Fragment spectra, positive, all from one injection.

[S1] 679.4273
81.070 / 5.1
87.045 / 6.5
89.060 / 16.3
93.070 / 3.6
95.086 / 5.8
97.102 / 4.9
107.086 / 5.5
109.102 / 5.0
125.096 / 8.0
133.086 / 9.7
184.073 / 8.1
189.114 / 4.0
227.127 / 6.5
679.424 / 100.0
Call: Fragments with one fitting formula: 125.096 C8H13O+, 109.102 C8H13+, 107.086 C8H11+, 97.102 C7H13+, 95.086 C7H11+, 93.070 C7H9+, 89.060 C4H9O2+, 87.045 C4H7O2+, 81.070 C6H9+. No confident formula. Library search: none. RT = 5.1 min

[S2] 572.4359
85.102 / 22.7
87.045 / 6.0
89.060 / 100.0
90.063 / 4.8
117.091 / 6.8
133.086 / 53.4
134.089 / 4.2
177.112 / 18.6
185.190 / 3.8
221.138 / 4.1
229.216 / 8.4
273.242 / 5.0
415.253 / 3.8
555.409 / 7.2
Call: [M+NH4]+ of C28H58O10; a weak lead is CCCCCCCCCCOCCOCCOCCOCCOCCOCCOCCOCCOCCO or something close to it. (p = 0.52). RT = 5.2 min.
Candidates for C28H58O10 [M+NH4]+, with the chance of each: CCCCCCCCCCOCCOCCOCCOCCOCCOCCOCCOCCOCCO, p=0.52; CC(C)CCCCCCCOCCOCCOCCOCCOCCOCCOCCOCCOCCO, p=0.04; other, p=0.44
Assigned peaks: 85.102 C6H13+; 87.045 C4H7O2+; 89.060 C4H9O2+; 117.091 C6H13O2+; 177.112 C8H17O4+; 221.138 C10H21O5+; 229.216 C14H29O2+; 273.242 C16H33O3+; 555.409 C28H59O10+ (loss of NH3)

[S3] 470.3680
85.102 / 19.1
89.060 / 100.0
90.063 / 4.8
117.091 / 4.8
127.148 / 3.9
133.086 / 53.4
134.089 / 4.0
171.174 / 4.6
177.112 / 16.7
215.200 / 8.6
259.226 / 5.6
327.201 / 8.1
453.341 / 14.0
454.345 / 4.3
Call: Tentatively CCCCCCCCCOCCOCCOCCOCCOCCOCCOCCO (C23H48O8, [M+NH4]+). Likely class: Organooxygen compounds. (p = 0.62). RT = 5.1 min.
Candidates for C23H48O8 [M+NH4]+, with the chance of each: CCCCCCCCCOCCOCCOCCOCCOCCOCCOCCO, p=0.62; other, p=0.38
Assigned peaks: 85.102 C6H13+; 89.060 C4H9O2+; 117.091 C6H13O2+; 171.174 C11H23O+; 177.112 C8H17O4+; 215.200 C13H27O2+; 327.201 C14H31O8+; 453.341 C23H49O8+ (loss of NH3)

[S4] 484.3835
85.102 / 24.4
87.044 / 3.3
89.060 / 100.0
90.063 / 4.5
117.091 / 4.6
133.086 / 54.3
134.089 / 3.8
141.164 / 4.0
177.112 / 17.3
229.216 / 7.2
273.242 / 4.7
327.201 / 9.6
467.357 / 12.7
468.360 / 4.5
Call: [M+NH4]+ of C24H50O8; a weak lead is CCCCCCCCCCOCCOCCOCCOCCOCCOCCOCCO or something close to it. (p = 0.66). RT = 5.2 min.
Candidates for C24H50O8 [M+NH4]+, with the chance of each: CCCCCCCCCCOCCOCCOCCOCCOCCOCCOCCO, p=0.66; other, p=0.34
Assigned peaks: 85.102 C6H13+; 89.060 C4H9O2+; 117.091 C6H13O2+; 141.164 C10H21+; 177.112 C8H17O4+; 229.216 C14H29O2+; 327.201 C14H31O8+; 467.357 C24H51O8+ (loss of NH3)

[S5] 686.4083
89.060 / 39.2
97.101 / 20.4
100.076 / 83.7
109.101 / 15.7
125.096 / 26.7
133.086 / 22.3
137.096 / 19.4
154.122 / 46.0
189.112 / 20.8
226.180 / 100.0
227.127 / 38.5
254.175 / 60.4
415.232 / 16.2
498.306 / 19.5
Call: Ranked ion formulas (unconfirmed): C35H60NO12+ 0.84. Top candidate: [M+H]+ of C35H59NO12. Assuming C35H60NO12+: peaks explained: 498.306 C26H44NO8+, 415.232 C21H35O8+, 254.175 C14H24NO3+, 227.127 C12H19O4+, 226.180 C13H24NO2+, 189.112 C9H17O4+, 154.122 C9H16NO+, 137.096 C9H13O+, 125.096 C8H13O+, 109.101 C8H13+, 100.076 C5H10NO+, 97.101 C7H13+, 89.060 C4H9O2+. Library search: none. RT = 5.1 min

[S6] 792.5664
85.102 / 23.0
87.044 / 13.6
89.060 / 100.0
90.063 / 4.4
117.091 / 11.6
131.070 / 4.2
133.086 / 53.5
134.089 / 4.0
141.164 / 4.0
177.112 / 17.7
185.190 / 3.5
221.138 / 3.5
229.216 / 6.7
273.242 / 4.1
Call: [M+NH4]+ of C38H78O15; a weak lead is CCCCCCCCCCOCCOCCOCCOCCOCCOCCOCCOCCOCCOCCOCCOCCOCCOCCO or something close to it. (p = 0.69). RT = 5.2 min.
Candidates for C38H78O15 [M+NH4]+, with the chance of each: CCCCCCCCCCOCCOCCOCCOCCOCCOCCOCCOCCOCCOCCOCCOCCOCCOCCO, p=0.69; other, p=0.31
Assigned peaks: 85.102 C6H13+; 87.044 C4H7O2+; 89.060 C4H9O2+; 117.091 C6H13O2+; 131.070 C6H11O3+; 177.112 C8H17O4+; 229.216 C14H29O2+; 273.242 C16H33O3+

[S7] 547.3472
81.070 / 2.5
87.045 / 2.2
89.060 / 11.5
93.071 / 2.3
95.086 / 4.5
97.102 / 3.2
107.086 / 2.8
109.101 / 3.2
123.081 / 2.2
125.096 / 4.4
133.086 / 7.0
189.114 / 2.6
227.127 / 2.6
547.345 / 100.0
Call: Ion formula probably C26H52NaO10+. This ion alone may not settle the call. (p = 0.55). RT = 5.1 min.
Assigned peaks: 81.070 C6H9+; 87.045 C4H7O2+; 89.060 C4H9O2+; 95.086 C7H11+; 97.102 C7H13+; 107.086 C8H11+; 109.101 C8H13+; 123.081 C8H11O+; 125.096 C8H13O+; 227.127 C12H19O4+; 547.345 C26H52NaO10+ precursor

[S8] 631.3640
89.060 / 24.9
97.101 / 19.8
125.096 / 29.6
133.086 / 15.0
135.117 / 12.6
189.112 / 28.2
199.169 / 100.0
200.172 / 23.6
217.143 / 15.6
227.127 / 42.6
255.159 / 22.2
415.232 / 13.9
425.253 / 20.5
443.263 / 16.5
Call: Ion formula probably C32H55O12+. RT = 5.1 min.
Assigned peaks: 89.060 C4H9O2+; 97.101 C7H13+; 125.096 C8H13O+; 135.117 C10H15+; 189.112 C9H17O4+; 199.169 C12H23O2+; 217.143 C11H21O4+; 227.127 C12H19O4+; 255.159 C14H23O4+; 415.232 C21H35O8+; 425.253 C23H37O7+; 443.263 C23H39O8+

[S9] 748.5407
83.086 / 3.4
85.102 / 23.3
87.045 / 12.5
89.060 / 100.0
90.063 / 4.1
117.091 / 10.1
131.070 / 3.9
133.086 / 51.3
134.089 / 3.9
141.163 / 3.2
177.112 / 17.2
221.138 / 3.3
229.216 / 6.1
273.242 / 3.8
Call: [M+NH4]+ of C36H74O14; a weak lead is CCCCCCCCCCOCCOCCOCCOCCOCCOCCOCCOCCOCCOCCOCCOCCOCCO or something close to it. Likely class: Organooxygen compounds. (p = 0.58). RT = 5.2 min.
Candidates for C36H74O14 [M+NH4]+, with the chance of each: CCCCCCCCCCOCCOCCOCCOCCOCCOCCOCCOCCOCCOCCOCCOCCOCCO, p=0.58; other, p=0.42
Assigned peaks: 85.102 C6H13+; 87.045 C4H7O2+; 89.060 C4H9O2+; 117.091 C6H13O2+; 177.112 C8H17O4+; 229.216 C14H29O2+

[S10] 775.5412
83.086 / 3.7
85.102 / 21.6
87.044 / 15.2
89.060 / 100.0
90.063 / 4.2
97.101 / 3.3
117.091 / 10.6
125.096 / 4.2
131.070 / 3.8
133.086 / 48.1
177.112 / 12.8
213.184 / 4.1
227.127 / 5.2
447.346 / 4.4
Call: Ion C38H79O15+, likely [M+H]+ of C38H78O15; structure open. (p = 0.82). RT = 5.2 min.
Candidates for C38H78O15 [M+H]+, with the chance of each: CCCCCCCCCCOCCOCCOCCOCCOCCOCCOCCOCCOCCOCCOCCOCCOCCOCCO, p=0.37; other, p=0.63
Assigned peaks: 85.102 C6H13+; 87.044 C4H7O2+; 89.060 C4H9O2+; 117.091 C6H13O2+; 125.096 C8H13O+; 177.112 C8H17O4+; 213.184 C13H25O2+; 227.127 C12H19O4+

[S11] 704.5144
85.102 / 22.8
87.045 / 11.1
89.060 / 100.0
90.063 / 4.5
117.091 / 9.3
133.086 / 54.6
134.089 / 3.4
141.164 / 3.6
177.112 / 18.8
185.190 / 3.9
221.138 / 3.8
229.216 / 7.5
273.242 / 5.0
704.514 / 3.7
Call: [M+NH4]+ of C34H70O13; a weak lead is CCCCCCCCCCOCCOCCOCCOCCOCCOCCOCCOCCOCCOCCOCCOCCO or something close to it. (p = 0.54). RT = 5.2 min.
Candidates for C34H70O13 [M+NH4]+, with the chance of each: CCCCCCCCCCOCCOCCOCCOCCOCCOCCOCCOCCOCCOCCOCCOCCO, p=0.54; other, p=0.46
Assigned peaks: 85.102 C6H13+; 87.045 C4H7O2+; 89.060 C4H9O2+; 117.091 C6H13O2+; 177.112 C8H17O4+; 229.216 C14H29O2+; 273.242 C16H33O3+; 704.514 C34H74NO13+ precursor

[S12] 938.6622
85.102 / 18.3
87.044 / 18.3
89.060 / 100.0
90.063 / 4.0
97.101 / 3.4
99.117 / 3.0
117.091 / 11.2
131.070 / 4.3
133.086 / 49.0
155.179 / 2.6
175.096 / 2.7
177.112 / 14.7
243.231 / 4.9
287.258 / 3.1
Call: [M+NH4]+ of C45H92O18; a weak lead is CCCCCCCCCCCOCCOCCOCCOCCOCCOCCOCCOCCOCCOCCOCCOCCOCCOCCOCCOCCOCCO or something close to it. (p = 0.52). RT = 5.3 min.
Candidates for C45H92O18 [M+NH4]+, with the chance of each: CCCCCCCCCCCOCCOCCOCCOCCOCCOCCOCCOCCOCCOCCOCCOCCOCCOCCOCCOCCOCCO, p=0.52; other, p=0.48
Assigned peaks: 85.102 C6H13+; 87.044 C4H7O2+; 89.060 C4H9O2+; 117.091 C6H13O2+; 131.070 C6H11O3+; 177.112 C8H17O4+; 243.231 C15H31O2+

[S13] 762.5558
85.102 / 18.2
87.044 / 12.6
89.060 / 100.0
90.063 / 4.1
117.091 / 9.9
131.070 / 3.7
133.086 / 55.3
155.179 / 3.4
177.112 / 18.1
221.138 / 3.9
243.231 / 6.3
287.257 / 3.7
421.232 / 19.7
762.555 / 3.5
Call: Ion C37H80NO14+, likely [M+NH4]+ of C37H76O14; structure open. (p = 0.85). RT = 5.3 min.
Candidates for C37H76O14 [M+NH4]+, with the chance of each: CCCCCCCCCCCOCCOCCOCCOCCOCCOCCOCCOCCOCCOCCOCCOCCOCCO, p=0.46; other, p=0.54
Assigned peaks: 85.102 C6H13+; 87.044 C4H7O2+; 89.060 C4H9O2+; 117.091 C6H13O2+; 177.112 C8H17O4+; 243.231 C15H31O2+; 762.555 C37H80NO14+ precursor

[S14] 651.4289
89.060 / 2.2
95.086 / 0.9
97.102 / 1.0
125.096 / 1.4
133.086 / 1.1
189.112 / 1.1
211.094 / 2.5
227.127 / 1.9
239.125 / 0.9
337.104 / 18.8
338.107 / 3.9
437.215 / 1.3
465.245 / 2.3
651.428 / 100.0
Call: Ion formula probably C31H64NaO12+. This ion alone may not settle the call. RT = 5.1 min

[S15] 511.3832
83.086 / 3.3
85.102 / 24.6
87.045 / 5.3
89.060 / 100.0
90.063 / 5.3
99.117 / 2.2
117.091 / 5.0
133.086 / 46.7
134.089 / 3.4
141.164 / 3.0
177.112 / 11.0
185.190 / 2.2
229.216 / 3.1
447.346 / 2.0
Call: [M+H]+ of C26H54O9; a weak lead is CCCCCCCCCCOCCOCCOCCOCCOCCOCCOCCOCCO or something close to it. (p = 0.61). RT = 5.2 min.
Candidates for C26H54O9 [M+H]+, with the chance of each: CCCCCCCCCCOCCOCCOCCOCCOCCOCCOCCOCCO, p=0.61; other, p=0.39
Assigned peaks: 85.102 C6H13+; 87.045 C4H7O2+; 89.060 C4H9O2+; 117.091 C6H13O2+; 177.112 C8H17O4+

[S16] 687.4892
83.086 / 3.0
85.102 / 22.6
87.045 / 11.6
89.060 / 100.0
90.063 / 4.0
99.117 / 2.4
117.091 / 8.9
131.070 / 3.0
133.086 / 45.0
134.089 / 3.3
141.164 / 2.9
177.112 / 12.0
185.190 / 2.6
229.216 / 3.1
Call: [M+H]+ of C34H70O13; a weak lead is CCCCCCCCCCOCCOCCOCCOCCOCCOCCOCCOCCOCCOCCOCCOCCO or something close to it. (p = 0.69). RT = 5.2 min.
Candidates for C34H70O13 [M+H]+, with the chance of each: CCCCCCCCCCOCCOCCOCCOCCOCCOCCOCCOCCOCCOCCOCCOCCO, p=0.69; other, p=0.31
Assigned peaks: 85.102 C6H13+; 87.045 C4H7O2+; 89.060 C4H9O2+; 117.091 C6H13O2+; 177.112 C8H17O4+

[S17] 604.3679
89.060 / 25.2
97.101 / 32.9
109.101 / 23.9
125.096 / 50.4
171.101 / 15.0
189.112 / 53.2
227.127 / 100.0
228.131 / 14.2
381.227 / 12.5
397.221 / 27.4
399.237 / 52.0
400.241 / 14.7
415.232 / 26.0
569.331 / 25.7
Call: Ion formula probably C30H54NO11+. RT = 5.1 min.
Assigned peaks: 89.060 C4H9O2+; 97.101 C7H13+; 109.101 C8H13+; 125.096 C8H13O+; 171.101 C9H15O3+; 189.112 C9H17O4+; 227.127 C12H19O4+; 381.227 C21H33O6+; 397.221 C21H33O7+; 399.237 C21H35O7+; 415.232 C21H35O8+; 569.331 C30H49O10+ (loss of H2O + NH3)

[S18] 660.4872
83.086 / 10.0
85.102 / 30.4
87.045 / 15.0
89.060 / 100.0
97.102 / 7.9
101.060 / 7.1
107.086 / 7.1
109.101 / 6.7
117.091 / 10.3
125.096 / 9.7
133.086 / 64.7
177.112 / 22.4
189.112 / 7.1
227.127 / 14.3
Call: [M+NH4]+ of C32H66O12; a weak lead is CCCCCCCCCCOCCOCCOCCOCCOCCOCCOCCOCCOCCOCCOCCO or something close to it. Likely class: Organooxygen compounds. (p = 0.52). RT = 5.1 min.
Candidates for C32H66O12 [M+NH4]+, with the chance of each: CCCCCCCCCCOCCOCCOCCOCCOCCOCCOCCOCCOCCOCCOCCO, p=0.37; other, p=0.63
Assigned peaks: 83.086 C6H11+; 85.102 C6H13+; 87.045 C4H7O2+; 89.060 C4H9O2+; 97.102 C7H13+; 101.060 C5H9O2+; 107.086 C8H11+; 109.101 C8H13+; 117.091 C6H13O2+; 125.096 C8H13O+; 177.112 C8H17O4+; 189.112 C9H17O4+; 227.127 C12H19O4+

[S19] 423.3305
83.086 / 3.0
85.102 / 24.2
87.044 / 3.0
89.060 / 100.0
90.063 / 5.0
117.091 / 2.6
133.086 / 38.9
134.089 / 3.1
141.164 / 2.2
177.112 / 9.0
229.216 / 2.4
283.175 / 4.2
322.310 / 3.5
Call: [M+H]+ of C22H46O7; a weak lead is CCCCCCCCCCOCCOCCOCCOCCOCCOCCO or something close to it. (p = 0.63). RT = 5.2 min.
Candidates for C22H46O7 [M+H]+, with the chance of each: CCCCCCCCCCOCCOCCOCCOCCOCCOCCO, p=0.63; CCCCCC(CCC)COCCOCCOCCOCCOCCOCCO, p=0.05; other, p=0.32
Assigned peaks: 85.102 C6H13+; 89.060 C4H9O2+; 177.112 C8H17O4+; 283.175 C12H27O7+

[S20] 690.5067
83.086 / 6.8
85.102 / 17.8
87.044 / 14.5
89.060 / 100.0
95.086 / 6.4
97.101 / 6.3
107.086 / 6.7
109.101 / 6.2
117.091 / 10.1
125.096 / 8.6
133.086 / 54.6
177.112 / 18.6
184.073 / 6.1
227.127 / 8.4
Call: Ranked ion formulas (unconfirmed): C37H73NO8P+ 0.81. Top candidate: [M+H]+ of C37H72NO8P. Assuming C37H73NO8P+: peaks explained: 184.073 C5H15NO4P+, 125.096 C8H13O+, 117.091 C6H13O2+, 109.101 C8H13+, 107.086 C8H11+, 97.101 C7H13+, 95.086 C7H11+, 87.044 C4H7O2+, 85.102 C6H13+, 83.086 C6H11+. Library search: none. RT = 5.1 min

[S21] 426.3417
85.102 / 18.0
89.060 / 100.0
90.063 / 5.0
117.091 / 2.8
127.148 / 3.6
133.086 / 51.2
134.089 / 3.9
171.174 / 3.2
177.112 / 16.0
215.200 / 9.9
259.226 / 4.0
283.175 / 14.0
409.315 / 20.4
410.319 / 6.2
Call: Tentatively CCCCCCCCCOCCOCCOCCOCCOCCOCCO (C21H44O7, [M+NH4]+). (p = 0.66). RT = 5.1 min.
Candidates for C21H44O7 [M+NH4]+, with the chance of each: CCCCCCCCCOCCOCCOCCOCCOCCOCCO, p=0.66; other, p=0.34
Assigned peaks: 85.102 C6H13+; 89.060 C4H9O2+; 177.112 C8H17O4+; 215.200 C13H27O2+; 283.175 C12H27O7+; 409.315 C21H45O7+ (loss of NH3)

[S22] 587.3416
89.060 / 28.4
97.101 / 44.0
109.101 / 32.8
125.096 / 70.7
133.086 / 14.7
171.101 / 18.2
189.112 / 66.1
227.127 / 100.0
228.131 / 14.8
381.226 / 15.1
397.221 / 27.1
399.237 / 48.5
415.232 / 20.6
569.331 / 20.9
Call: Ion formula probably C30H51O11+. (p = 0.62). RT = 5.1 min.
Assigned peaks: 89.060 C4H9O2+; 97.101 C7H13+; 109.101 C8H13+; 125.096 C8H13O+; 171.101 C9H15O3+; 189.112 C9H17O4+; 227.127 C12H19O4+; 381.226 C21H33O6+; 397.221 C21H33O7+; 399.237 C21H35O7+; 415.232 C21H35O8+; 569.331 C30H49O10+ (loss of H2O)

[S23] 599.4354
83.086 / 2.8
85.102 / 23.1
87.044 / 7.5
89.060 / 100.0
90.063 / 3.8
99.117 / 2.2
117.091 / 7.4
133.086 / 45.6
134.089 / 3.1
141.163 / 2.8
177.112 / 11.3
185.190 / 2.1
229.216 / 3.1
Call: [M+H]+ of C30H62O11; a weak lead is CCCCCCCCCCOCCOCCOCCOCCOCCOCCOCCOCCOCCOCCO or something close to it. Likely class: Organooxygen compounds. (p = 0.58). RT = 5.2 min.
Candidates for C30H62O11 [M+H]+, with the chance of each: CCCCCCCCCCOCCOCCOCCOCCOCCOCCOCCOCCOCCOCCO, p=0.58; CCCCCCC(CCC)OCCOCCOCCOCCOCCOCCOCCOCCOCCOCCO, p=0.03; other, p=0.39
Assigned peaks: 85.102 C6H13+; 87.044 C4H7O2+; 89.060 C4H9O2+; 117.091 C6H13O2+; 177.112 C8H17O4+

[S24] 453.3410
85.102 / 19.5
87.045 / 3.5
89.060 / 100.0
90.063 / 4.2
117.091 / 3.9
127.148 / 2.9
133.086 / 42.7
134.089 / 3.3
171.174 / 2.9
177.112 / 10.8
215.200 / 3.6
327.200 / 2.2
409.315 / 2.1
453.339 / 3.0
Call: Tentatively CCCCCCCCCOCCOCCOCCOCCOCCOCCOCCO (C23H48O8, [M+H]+). (p = 0.52). RT = 5.1 min.
Candidates for C23H48O8 [M+H]+, with the chance of each: CCCCCCCCCOCCOCCOCCOCCOCCOCCOCCO, p=0.52; CC(C)CCCCCCOCCOCCOCCOCCOCCOCCOCCO (in silico), p=0.03; other, p=0.45
Assigned peaks: 85.102 C6H13+; 89.060 C4H9O2+; 177.112 C8H17O4+; 453.339 C23H49O8+ precursor

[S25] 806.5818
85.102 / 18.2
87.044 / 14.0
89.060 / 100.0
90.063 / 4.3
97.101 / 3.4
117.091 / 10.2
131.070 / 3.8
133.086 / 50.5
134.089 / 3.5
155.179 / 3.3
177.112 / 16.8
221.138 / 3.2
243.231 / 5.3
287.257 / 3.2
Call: Ion C39H84NO15+, likely [M+NH4]+ of C39H80O15; structure open. (p = 0.71). RT = 5.3 min.
Candidates for C39H80O15 [M+NH4]+, with the chance of each: CCCCCCCCCCCOCCOCCOCCOCCOCCOCCOCCOCCOCCOCCOCCOCCOCCOCCO, p=0.30; other, p=0.70
Assigned peaks: 85.102 C6H13+; 87.044 C4H7O2+; 89.060 C4H9O2+; 117.091 C6H13O2+; 177.112 C8H17O4+; 243.231 C15H31O2+

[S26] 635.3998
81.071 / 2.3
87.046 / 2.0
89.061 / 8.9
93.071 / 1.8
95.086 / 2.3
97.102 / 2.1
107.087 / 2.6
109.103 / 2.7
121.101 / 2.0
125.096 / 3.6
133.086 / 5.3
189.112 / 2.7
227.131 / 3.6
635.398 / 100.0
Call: Ion formula probably C30H60NaO12+. This ion alone may not settle the call. RT = 5.1 min

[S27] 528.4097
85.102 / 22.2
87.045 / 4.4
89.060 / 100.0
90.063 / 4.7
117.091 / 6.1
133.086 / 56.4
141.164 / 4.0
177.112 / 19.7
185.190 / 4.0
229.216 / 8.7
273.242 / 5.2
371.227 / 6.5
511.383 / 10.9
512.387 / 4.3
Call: [M+NH4]+ of C26H54O9; a weak lead is CCCCCCCCCCOCCOCCOCCOCCOCCOCCOCCOCCO or something close to it. Likely class: Organooxygen compounds. (p = 0.69). RT = 5.2 min.
Candidates for C26H54O9 [M+NH4]+, with the chance of each: CCCCCCCCCCOCCOCCOCCOCCOCCOCCOCCOCCO, p=0.69; other, p=0.31
Assigned peaks: 85.102 C6H13+; 87.045 C4H7O2+; 89.060 C4H9O2+; 117.091 C6H13O2+; 177.112 C8H17O4+; 185.190 C12H25O+; 229.216 C14H29O2+; 273.242 C16H33O3+; 371.227 C16H35O9+; 511.383 C26H55O9+ (loss of NH3)

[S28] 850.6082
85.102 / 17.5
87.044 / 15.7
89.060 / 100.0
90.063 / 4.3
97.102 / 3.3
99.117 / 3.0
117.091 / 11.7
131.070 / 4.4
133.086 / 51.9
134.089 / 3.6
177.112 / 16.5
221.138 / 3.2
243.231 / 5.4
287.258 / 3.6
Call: [M+NH4]+ of C41H84O16; a weak lead is CCCCCCCCCCCOCCOCCOCCOCCOCCOCCOCCOCCOCCOCCOCCOCCOCCOCCOCCO or something close to it. (p = 0.52). RT = 5.3 min.
Candidates for C41H84O16 [M+NH4]+, with the chance of each: CCCCCCCCCCCOCCOCCOCCOCCOCCOCCOCCOCCOCCOCCOCCOCCOCCOCCOCCO, p=0.40; other, p=0.60
Assigned peaks: 85.102 C6H13+; 87.044 C4H7O2+; 89.060 C4H9O2+; 117.091 C6H13O2+; 131.070 C6H11O3+; 177.112 C8H17O4+; 243.231 C15H31O2+

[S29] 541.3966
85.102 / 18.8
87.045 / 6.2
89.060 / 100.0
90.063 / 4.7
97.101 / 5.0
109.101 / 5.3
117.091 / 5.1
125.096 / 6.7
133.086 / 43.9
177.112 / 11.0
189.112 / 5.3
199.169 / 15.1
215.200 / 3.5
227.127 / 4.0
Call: Ion formula probably C27H57O10+. This ion alone may not settle the call. (p = 0.60). RT = 5.1 min.
Assigned peaks: 85.102 C6H13+; 87.045 C4H7O2+; 89.060 C4H9O2+; 97.101 C7H13+; 109.101 C8H13+; 117.091 C6H13O2+; 125.096 C8H13O+; 177.112 C8H17O4+; 189.112 C9H17O4+; 199.169 C12H23O2+; 227.127 C12H19O4+

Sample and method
Source given for the study: environmental samples
Instrument: Q Exactive
Extract: 50% ethanol swab
Setting: roommates apartment
Material: surface swab
Dataset: MS Human Habitat Group 4
Accession: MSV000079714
